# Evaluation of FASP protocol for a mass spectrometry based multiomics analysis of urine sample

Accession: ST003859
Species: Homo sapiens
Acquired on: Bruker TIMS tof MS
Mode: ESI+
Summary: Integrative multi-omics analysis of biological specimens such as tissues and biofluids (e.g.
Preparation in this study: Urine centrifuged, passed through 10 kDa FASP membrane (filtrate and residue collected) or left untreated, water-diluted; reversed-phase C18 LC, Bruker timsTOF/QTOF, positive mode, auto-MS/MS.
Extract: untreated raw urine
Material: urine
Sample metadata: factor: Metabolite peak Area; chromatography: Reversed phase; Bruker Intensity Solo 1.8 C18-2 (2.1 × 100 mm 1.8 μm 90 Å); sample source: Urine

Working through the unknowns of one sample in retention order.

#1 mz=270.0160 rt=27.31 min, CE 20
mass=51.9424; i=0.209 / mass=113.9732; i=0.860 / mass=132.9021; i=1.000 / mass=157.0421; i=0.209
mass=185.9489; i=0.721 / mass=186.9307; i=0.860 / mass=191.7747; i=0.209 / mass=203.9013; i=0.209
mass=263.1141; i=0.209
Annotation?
Reads as inorganic or metal-containing ion.

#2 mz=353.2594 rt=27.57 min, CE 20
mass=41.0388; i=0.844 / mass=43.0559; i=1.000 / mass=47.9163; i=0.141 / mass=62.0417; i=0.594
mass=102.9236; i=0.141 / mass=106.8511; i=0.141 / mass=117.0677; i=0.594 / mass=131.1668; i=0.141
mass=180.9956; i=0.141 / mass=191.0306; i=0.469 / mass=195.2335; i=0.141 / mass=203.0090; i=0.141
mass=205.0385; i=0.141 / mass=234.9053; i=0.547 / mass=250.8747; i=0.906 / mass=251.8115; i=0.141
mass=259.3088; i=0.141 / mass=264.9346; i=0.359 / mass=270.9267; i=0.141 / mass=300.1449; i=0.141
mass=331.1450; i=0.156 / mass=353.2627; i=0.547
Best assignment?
By mass alone: 43.0559 C3H7+, 41.0388 C3H5+.

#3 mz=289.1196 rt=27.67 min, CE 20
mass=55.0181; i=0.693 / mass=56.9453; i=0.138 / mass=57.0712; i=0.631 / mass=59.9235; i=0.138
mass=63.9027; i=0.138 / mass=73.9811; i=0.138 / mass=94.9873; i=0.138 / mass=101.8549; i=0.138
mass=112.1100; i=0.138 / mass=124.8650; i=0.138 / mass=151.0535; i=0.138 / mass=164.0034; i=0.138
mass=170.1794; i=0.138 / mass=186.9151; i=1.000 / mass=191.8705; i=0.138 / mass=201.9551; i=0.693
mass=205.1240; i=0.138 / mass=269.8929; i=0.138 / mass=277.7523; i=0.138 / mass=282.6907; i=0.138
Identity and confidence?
By mass alone: 112.1100 C7H14N+, 57.0712 C4H9+, 55.0181 C3H3O+.

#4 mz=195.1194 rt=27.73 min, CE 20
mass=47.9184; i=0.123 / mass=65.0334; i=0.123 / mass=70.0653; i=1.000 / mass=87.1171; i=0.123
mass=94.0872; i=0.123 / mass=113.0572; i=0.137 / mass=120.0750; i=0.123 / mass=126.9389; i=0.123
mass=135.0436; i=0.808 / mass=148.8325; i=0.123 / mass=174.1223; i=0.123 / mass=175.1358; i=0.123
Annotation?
Unknown.

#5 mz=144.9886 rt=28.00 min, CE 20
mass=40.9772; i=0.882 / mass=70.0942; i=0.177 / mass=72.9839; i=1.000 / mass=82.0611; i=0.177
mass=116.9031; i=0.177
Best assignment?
Reads as inorganic or metal-containing ion.

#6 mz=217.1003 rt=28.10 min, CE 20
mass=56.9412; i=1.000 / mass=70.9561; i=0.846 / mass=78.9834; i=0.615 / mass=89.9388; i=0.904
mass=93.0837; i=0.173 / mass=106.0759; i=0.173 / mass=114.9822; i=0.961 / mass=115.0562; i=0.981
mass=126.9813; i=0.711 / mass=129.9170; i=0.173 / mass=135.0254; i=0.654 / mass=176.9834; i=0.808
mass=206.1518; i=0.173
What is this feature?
Reads as inorganic or metal-containing ion. This scan alone may not settle the call.

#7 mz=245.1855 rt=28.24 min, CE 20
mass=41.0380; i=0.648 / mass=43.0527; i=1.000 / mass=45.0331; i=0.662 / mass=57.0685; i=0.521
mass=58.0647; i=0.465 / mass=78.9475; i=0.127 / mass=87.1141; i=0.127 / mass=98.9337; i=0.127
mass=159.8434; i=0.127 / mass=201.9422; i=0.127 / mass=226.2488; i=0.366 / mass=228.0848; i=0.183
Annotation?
Ranked ion formulas (unconfirmed): C12H25N2O3+ 0.40. By mass alone: 58.0647 C3H8N+, 57.0685 C4H9+, 45.0331 C2H5O+, 43.0527 C3H7+, 41.0380 C3H5+.

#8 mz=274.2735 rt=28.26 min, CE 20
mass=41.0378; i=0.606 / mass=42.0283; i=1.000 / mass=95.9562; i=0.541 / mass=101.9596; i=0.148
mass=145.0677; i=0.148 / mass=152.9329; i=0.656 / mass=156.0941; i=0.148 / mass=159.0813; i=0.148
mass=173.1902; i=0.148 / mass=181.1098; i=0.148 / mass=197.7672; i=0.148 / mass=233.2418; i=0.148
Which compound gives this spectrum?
By mass alone: 173.1902 C11H25O+, 41.0378 C3H5+.
